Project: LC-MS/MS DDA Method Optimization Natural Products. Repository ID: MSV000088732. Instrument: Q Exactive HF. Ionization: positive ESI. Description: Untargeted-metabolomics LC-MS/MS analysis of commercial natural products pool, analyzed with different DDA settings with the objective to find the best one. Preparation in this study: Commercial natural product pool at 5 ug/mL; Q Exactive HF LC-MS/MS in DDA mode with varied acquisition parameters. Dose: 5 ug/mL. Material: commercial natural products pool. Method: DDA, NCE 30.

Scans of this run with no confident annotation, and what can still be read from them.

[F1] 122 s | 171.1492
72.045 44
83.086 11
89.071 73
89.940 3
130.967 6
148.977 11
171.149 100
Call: Assigned ions: 89.071 C3H9N2O+, 83.086 C6H11+, 72.045 C3H6NO+. Ion C9H19N2O+, likely [M+H]+ of C9H18N2O; structure open. Confidence 0.89.
Ranked candidates for C9H18N2O [M+H]+: 3-Cyclohexyl-1,1-dimethylurea, CN(C)C(=O)NC1CCCCC1, p=14% | other, p=86%

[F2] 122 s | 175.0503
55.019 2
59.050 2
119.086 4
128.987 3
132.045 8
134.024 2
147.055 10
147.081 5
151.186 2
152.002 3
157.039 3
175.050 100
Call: Fragment formulas: 147.055 C8H7N2O+, 132.045 C8H6NO+. [M+H]+ of C9H6N2O2; best candidate, uncertain: Toluene diisocyanate, Cc1ccc(N=C=O)cc1N=C=O. Confidence 0.56.
Ranked candidates for C9H6N2O2 [M+H]+: Toluene diisocyanate, Cc1ccc(N=C=O)cc1N=C=O, p=56% | O=C1NCc2oc3cccnc3c21, p=7% | 3-hydroxy-1,6-naphthyridine-4-carbaldehyde, O=Cc1c(O)cnc2ccncc12, p=6% | other, p=31%

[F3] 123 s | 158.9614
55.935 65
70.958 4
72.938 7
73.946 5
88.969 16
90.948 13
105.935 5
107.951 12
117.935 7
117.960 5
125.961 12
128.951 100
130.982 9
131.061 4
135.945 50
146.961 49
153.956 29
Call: Likely inorganic or metal-containing ion. Confidence 0.80.

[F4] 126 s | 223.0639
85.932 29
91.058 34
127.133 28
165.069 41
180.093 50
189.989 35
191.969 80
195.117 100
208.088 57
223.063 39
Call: Probably not a sample metabolite as such: calcium adduct ion, CaC10H15O3+. Confidence 0.58.

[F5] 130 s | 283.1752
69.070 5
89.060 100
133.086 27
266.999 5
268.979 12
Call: Fragments: 133.086 C6H13O3+, 89.060 C4H9O2+. [M+H]+ of C12H26O7; best candidate, uncertain: Hexaethylene glycol, OCCOCCOCCOCCOCCOCCO. Class: Organooxygen compounds. Confidence 0.63.
Ranked candidates for C12H26O7 [M+H]+: Hexaethylene glycol, OCCOCCOCCOCCOCCOCCO, p=63% | other, p=37%

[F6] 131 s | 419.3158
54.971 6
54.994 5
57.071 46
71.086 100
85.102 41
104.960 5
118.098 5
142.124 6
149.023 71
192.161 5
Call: Main product ions: 149.023 C8H5O3+, 71.086 C5H11+, 57.071 C4H9+. Ion C26H43O4+, likely [M+H]+ of C26H42O4; structure open. Class: Benzene and substituted derivatives. Confidence 0.97.
Ranked candidates for C26H42O4 [M+H]+: Diisononyl phthalate, CC(C)CCCCCCOC(=O)c1ccccc1C(=O)OCCCCCCC(C)C, p=30% | Bis(3,5,5-trimethylhexyl) phthalate, CC(CCOC(=O)c1ccccc1C(=O)OCCC(C)CC(C)(C)C)CC(C)(C)C, p=5% | bis(2,4-dimethylheptyl) benzene-1,2-dicarboxylate, CCCC(C)CC(C)COC(=O)c1ccccc1C(=O)OCC(C)CC(C)CCC, p=3% | other, p=62%

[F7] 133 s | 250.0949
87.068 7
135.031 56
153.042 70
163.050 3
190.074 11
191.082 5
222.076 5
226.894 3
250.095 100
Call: Probably not a sample metabolite as such: calcium adduct ion, CaC6H18N4O4+. Confidence 0.62.

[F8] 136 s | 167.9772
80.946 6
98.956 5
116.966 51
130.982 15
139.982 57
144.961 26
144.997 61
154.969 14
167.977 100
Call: Likely inorganic or metal-containing ion. Confidence 0.80.
